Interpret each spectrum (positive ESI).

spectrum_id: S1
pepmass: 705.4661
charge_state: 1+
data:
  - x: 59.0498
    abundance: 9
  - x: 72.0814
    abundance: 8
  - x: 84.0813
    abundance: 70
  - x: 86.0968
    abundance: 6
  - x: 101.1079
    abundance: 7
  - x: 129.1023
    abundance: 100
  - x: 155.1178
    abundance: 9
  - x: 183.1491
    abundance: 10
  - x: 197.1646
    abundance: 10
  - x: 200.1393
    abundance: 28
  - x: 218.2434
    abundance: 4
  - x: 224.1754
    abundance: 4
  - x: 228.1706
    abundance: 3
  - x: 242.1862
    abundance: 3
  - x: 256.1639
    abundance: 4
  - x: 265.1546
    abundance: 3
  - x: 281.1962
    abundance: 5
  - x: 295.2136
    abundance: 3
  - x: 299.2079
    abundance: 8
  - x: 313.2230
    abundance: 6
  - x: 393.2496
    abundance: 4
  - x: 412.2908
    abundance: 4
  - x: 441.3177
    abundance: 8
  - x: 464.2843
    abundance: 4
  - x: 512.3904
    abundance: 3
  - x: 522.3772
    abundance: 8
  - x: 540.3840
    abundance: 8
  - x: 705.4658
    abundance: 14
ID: Fragments with one fitting formula: 101.1079 C5H13N2+, 86.0968 C5H12N+, 84.0813 C5H10N+, 72.0814 C4H10N+, 59.0498 C3H7O+. Eluted at 0.3 min.

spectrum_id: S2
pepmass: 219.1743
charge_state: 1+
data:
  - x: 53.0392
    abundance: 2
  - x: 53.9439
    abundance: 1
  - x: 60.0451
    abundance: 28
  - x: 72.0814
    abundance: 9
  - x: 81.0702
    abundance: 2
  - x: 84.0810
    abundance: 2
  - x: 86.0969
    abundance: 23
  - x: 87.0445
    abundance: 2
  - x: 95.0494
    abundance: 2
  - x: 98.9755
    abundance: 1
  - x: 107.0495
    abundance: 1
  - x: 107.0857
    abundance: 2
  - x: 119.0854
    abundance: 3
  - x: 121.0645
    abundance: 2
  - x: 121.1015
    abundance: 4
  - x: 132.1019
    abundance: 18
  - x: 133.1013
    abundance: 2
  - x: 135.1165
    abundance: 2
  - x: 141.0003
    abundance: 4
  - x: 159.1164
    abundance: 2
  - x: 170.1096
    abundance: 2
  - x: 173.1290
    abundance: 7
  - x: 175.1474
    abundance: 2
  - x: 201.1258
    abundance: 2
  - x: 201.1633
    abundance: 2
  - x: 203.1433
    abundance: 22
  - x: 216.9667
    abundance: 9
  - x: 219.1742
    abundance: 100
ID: Fragments with one fitting formula: 135.1165 C10H15+, 133.1013 C10H13+, 121.1015 C9H13+, 119.0854 C9H11+, 107.0857 C8H11+, 95.0494 C6H7O+, 81.0702 C6H9+, 53.0392 C4H5+. Eluted at 0.3 min.

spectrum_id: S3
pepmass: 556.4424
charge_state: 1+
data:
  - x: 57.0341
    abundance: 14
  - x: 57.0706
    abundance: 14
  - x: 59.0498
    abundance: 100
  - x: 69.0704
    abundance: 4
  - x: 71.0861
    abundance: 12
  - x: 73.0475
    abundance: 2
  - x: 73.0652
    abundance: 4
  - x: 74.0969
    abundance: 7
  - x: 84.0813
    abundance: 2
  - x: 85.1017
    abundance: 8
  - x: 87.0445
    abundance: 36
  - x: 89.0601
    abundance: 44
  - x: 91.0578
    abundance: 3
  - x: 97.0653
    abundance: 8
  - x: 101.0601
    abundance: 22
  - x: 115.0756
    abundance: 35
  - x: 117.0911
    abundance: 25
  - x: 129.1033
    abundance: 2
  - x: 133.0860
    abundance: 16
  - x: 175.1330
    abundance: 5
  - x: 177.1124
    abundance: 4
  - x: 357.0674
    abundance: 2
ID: Ion formula probably C28H62NO9+. Class: Organooxygen compounds. Eluted at 0.3 min.
Peaks:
- m/z 57.0341 C3H5O+
- m/z 57.0706 C4H9+
- m/z 59.0498 C3H7O+
- m/z 69.0704 C5H9+
- m/z 71.0861 C5H11+
- m/z 85.1017 C6H13+
- m/z 87.0445 C4H7O2+
- m/z 89.0601 C4H9O2+
- m/z 97.0653 C6H9O+
- m/z 101.0601 C5H9O2+
- m/z 115.0756 C6H11O2+
- m/z 117.0911 C6H13O2+
- m/z 133.0860 C6H13O3+
- m/z 175.1330 C9H19O3+
- m/z 177.1124 C8H17O4+
Ranked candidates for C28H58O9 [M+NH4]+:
- Octaethylene glycol monododecyl ether, CCCCCCCCCCCCOCCOCCOCCOCCOCCOCCOCCOCCO: 47%
- something else: 53%

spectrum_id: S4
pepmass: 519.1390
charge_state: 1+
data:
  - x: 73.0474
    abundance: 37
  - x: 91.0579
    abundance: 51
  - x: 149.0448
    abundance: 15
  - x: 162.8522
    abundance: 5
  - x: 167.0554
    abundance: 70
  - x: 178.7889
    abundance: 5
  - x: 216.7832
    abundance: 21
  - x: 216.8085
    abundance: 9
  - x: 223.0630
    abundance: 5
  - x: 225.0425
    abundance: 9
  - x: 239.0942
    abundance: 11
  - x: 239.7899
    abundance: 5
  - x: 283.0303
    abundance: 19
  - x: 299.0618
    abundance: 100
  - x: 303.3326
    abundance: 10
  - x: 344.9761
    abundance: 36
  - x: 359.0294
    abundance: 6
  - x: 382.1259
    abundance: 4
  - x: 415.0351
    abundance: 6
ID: Likely siloxane background ion. Eluted at 0.2 min.

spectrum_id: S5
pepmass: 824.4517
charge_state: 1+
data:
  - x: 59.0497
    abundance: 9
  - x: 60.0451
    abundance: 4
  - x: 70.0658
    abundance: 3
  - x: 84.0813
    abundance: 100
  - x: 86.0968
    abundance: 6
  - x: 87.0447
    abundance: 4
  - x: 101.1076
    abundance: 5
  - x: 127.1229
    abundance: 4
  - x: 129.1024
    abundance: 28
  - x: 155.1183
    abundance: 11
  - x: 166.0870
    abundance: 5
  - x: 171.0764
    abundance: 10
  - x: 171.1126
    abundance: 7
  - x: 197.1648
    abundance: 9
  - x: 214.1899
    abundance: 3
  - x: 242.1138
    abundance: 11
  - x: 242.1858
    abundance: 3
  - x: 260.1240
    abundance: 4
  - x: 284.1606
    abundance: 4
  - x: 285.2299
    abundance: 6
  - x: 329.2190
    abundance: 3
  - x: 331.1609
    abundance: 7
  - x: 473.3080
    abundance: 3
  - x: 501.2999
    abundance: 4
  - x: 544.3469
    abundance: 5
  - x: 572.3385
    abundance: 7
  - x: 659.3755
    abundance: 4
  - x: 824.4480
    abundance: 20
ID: Fragments with one fitting formula: 171.0764 C7H11N2O3+, 155.1183 C8H15N2O+, 101.1076 C5H13N2+, 86.0968 C5H12N+, 84.0813 C5H10N+, 59.0497 C3H7O+. Eluted at 0.3 min.

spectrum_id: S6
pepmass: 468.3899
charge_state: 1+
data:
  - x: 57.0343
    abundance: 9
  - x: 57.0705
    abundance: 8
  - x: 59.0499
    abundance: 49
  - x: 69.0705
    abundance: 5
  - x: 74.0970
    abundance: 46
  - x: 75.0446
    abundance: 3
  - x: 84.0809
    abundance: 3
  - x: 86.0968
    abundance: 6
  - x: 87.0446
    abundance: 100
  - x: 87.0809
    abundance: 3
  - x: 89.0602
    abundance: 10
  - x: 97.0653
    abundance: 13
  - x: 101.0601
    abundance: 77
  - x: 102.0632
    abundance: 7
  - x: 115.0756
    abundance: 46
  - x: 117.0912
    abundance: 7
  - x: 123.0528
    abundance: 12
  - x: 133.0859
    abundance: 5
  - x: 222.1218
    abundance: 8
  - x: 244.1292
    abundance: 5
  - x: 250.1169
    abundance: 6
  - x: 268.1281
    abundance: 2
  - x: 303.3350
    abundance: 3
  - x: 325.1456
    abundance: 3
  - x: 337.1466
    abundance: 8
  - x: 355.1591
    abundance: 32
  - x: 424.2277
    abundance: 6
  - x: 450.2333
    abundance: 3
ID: Fragments with one fitting formula: 117.0912 C6H13O2+, 115.0756 C6H11O2+, 101.0601 C5H9O2+, 97.0653 C6H9O+, 89.0602 C4H9O2+, 87.0446 C4H7O2+, 86.0968 C5H12N+, 74.0970 C4H12N+, 59.0499 C3H7O+, 57.0705 C4H9+, 57.0343 C3H5O+. Eluted at 0.3 min.

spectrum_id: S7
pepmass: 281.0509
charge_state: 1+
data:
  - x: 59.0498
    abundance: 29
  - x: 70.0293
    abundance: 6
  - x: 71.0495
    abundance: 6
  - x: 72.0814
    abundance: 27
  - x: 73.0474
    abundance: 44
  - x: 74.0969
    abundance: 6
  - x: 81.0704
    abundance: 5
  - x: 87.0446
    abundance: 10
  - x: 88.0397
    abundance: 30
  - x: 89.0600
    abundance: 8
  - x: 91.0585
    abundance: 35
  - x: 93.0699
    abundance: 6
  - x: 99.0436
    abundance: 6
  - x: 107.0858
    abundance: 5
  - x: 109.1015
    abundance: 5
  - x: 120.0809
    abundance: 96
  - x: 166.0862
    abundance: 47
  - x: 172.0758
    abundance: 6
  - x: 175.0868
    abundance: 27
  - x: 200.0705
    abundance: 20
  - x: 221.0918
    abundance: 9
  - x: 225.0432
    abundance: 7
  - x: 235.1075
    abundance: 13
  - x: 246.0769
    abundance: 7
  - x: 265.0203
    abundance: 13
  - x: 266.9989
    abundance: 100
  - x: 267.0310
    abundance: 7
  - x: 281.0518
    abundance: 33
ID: Fragments with one fitting formula: 89.0600 C4H9O2+, 88.0397 C3H6NO2+, 87.0446 C4H7O2+, 74.0969 C4H12N+, 72.0814 C4H10N+, 71.0495 C4H7O+, 70.0293 C3H4NO+, 59.0498 C3H7O+. Eluted at 0.3 min.

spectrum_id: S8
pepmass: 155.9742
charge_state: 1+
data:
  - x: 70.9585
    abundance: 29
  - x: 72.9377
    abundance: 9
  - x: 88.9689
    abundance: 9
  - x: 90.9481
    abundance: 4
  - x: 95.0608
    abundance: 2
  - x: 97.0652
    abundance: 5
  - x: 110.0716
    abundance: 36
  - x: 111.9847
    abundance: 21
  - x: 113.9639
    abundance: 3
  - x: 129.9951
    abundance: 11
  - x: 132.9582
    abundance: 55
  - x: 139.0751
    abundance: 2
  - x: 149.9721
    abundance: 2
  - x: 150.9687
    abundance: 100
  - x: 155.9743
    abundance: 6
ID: Likely inorganic or metal-containing ion. Eluted at 0.3 min.

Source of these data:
Mass spectrometer: Q Exactive HF
Method: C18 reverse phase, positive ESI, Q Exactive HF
Run type: blank
Project: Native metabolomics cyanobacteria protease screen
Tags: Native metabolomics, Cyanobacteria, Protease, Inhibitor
